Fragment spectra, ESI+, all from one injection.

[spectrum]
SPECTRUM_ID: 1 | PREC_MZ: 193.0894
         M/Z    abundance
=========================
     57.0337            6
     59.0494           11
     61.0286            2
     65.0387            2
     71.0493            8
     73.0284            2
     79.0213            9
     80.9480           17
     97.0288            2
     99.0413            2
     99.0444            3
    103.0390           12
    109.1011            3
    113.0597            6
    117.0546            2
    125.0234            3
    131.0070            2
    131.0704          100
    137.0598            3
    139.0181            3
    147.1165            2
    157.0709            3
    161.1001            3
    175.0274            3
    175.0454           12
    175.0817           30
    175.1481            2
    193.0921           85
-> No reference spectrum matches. No confident formula. Fragments with one fitting formula: 131.0704 C6H11O3+, 103.0390 C4H7O3+, 71.0493 C4H7O+, 59.0494 C3H7O+, 57.0337 C3H5O+. RT = 5.3 min

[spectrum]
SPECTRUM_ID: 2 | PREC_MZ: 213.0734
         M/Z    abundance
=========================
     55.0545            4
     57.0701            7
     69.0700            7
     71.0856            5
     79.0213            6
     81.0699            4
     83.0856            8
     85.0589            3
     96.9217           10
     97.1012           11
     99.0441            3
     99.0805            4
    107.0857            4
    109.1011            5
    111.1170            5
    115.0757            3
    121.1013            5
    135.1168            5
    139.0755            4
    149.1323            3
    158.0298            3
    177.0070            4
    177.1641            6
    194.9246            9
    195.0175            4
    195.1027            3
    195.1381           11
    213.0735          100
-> Tentative composition C8H14NaO5+. The call may need more than this one scan. RT = 5.3 min

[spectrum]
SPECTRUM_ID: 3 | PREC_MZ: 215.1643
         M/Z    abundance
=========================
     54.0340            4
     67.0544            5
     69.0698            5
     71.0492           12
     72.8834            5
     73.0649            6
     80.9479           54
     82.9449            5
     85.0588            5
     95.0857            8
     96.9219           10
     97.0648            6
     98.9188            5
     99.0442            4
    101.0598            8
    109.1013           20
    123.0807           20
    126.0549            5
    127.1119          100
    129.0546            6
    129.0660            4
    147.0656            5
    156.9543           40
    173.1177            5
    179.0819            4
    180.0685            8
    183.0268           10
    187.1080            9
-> Tentative composition C12H23O3+. RT = 5.3 min

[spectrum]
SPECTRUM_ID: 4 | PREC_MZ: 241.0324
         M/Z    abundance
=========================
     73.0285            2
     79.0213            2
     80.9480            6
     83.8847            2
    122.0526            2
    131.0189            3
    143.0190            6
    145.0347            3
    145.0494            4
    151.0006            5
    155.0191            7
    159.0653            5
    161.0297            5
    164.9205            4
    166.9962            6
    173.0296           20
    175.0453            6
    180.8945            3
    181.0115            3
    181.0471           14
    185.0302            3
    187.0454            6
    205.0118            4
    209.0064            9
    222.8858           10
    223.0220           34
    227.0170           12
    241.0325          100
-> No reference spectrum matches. No confident formula. Mass differences fit H2O to 223.0220, CH4O to 209.0064, 2 H2O to 205.0118. Fragments with one fitting formula: 145.0494 C6H9O4+, 73.0285 C3H5O2+. RT = 5.3 min

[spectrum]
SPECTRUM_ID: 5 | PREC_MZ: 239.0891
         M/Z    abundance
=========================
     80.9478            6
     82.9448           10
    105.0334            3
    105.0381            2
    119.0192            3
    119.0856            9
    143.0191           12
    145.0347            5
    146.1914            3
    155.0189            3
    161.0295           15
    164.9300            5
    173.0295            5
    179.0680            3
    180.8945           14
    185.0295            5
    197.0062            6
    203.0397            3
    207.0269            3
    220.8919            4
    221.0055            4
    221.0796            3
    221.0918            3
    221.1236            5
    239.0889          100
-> Tentative composition C10H16NaO5+. This ion alone may not settle the call. RT = 5.3 min

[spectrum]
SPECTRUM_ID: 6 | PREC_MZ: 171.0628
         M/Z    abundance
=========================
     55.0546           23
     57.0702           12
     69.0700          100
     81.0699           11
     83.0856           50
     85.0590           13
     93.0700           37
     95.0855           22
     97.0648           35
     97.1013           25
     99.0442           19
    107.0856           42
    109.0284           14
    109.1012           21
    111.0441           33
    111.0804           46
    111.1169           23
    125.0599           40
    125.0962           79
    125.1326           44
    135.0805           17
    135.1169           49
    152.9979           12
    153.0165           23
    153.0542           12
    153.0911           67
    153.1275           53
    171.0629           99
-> Likely formula C6H12O4 ([M+Na]+, ion C6H12NaO4+). RT = 5.3 min

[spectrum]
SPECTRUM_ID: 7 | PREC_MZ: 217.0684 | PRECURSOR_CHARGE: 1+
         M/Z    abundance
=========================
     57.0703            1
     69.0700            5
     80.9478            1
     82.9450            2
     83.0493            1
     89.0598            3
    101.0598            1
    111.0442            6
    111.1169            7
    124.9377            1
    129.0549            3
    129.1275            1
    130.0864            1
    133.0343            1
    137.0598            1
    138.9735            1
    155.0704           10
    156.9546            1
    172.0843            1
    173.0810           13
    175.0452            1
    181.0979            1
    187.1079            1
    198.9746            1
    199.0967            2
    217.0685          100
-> Tentative composition C7H14NaO6+. The call may need more than this one scan. RT = 5.3 min

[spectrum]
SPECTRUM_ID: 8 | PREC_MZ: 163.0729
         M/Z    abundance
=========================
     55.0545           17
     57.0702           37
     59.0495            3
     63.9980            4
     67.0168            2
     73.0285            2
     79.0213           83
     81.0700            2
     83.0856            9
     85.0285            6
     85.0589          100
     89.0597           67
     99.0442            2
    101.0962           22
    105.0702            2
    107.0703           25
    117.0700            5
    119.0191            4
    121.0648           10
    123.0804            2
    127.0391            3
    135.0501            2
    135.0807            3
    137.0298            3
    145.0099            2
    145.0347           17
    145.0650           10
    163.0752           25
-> Likely formula C10H10O2 ([M+H]+, ion C10H11O2+). Much of the strong signal is not assigned to this ion. RT = 5.3 min

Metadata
Source given for the study: environmental samples
Extract: PPL solid-phase extraction
Material: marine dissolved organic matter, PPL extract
Method: laboratory 24
Data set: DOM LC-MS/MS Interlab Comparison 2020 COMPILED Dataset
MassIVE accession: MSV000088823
